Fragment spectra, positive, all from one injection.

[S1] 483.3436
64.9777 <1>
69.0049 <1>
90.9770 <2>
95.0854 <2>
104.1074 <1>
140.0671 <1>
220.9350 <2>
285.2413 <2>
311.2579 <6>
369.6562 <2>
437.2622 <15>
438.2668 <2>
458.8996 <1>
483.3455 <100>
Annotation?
Ion formula C29H48NaO4+; adduct and structure open. Another ion of the same compound would help confirm this. It comes off at 6.0 min.

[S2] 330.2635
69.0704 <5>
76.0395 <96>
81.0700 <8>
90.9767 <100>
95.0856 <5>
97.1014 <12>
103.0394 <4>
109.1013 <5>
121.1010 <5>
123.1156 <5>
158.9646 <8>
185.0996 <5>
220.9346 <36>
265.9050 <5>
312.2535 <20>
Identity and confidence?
Likely formula C18H35NO4 ([M+H]+, ion C18H36NO4+). It comes off at 6.5 min.

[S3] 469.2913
57.0704 <6> [C4H9+]
97.1014 <8> [C7H13+]
98.9841 <54> [H4O4P+]
99.9073 <6>
125.0038 <6>
129.9877 <8>
155.0106 <100> [C3H8O5P+]
173.0212 <8> [C3H10O6P+]
195.1019 <7> [C11H15O3+]
229.0479 <12> [C6H14O7P+]
293.8765 <7>
335.7411 <9>
What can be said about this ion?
A weak lead: LPG O-16:1, C22H45O8P, [M+H]+. It comes off at 6.6 min.

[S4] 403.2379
90.9769 <4>
104.9721 <4>
117.9432 <3>
148.0754 <7> [C9H10NO+]
158.9649 <5>
163.0937 <3>
173.0837 <17> [C11H11NO+•]
174.0912 <24> [C11H12NO+]
176.1072 <17> [C11H14NO+]
187.0992 <15> [C12H13NO+•]
188.1071 <100> [C12H14NO+]
202.1231 <53> [C13H16NO+]
213.1152 <33> [C14H15NO+•]
214.1220 <4> [C14H16NO+ (C12H15NO lost)]
216.1384 <20> [C14H18NO+ (C12H13NO lost)]
228.1387 <100> [C15H18NO+ (C11H13NO lost)]
229.1412 <5>
266.1532 <4> [C18H20NO+ (C8H11NO lost)]
345.1590 <4> [C22H21N2O2+ (C4H10 lost)]
347.1751 <15> [C22H23N2O2+ (C4H8 lost)]
372.1839 <23>
373.1903 <71> [C24H25N2O2+ (C2H6 lost)]
374.1939 <6>
387.2079 <36> [C25H27N2O2+ (CH4 lost)]
388.2139 <31> [C25H28N2O2+•]
389.2191 <4>
403.2386 <88> [C26H31N2O2+ (precursor)]
Best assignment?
Ion formula probably C26H31N2O2+. A better scan would help confirm this. It comes off at 7.4 min.

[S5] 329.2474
67.0546 <32> [C5H7+]
79.0545 <9> [C6H7+]
81.0700 <34> [C6H9+]
90.9768 <41>
91.0544 <30> [C7H7+]
93.0699 <35> [C7H9+]
95.0856 <31> [C7H11+]
105.0697 <13> [C8H9+]
107.0856 <30> [C8H11+]
109.1014 <28> [C8H13+]
119.0857 <28> [C9H11+]
121.1012 <35> [C9H13+]
123.1168 <11> [C9H15+]
131.0857 <11> [C10H11+ (C12H22O2 lost)]
133.1012 <30> [C10H13+ (C12H20O2 lost)]
135.0806 <9> [C9H11O+ (C13H22O lost)]
135.1168 <16> [C10H15+ (C12H18O2 lost)]
145.1011 <15> [C11H13+ (C11H20O2 lost)]
147.1167 <13> [C11H15+ (C11H18O2 lost)]
159.1172 <12> [C12H15+ (C10H18O2 lost)]
161.1326 <16> [C12H17+ (C10H16O2 lost)]
173.1327 <31> [C13H17+ (C9H16O2 lost)]
175.1486 <15> [C13H19+ (C9H14O2 lost)]
215.1785 <9> [C16H23+ (C6H10O2 lost)]
219.1375 <9> [C14H19O2+ (C8H14 lost)]
220.9360 <12>
255.8073 <9>
329.2473 <100> [C22H33O2+ (precursor)]
What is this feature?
Ion formula C22H33O2+; adduct and structure open. It comes off at 7.7 min.
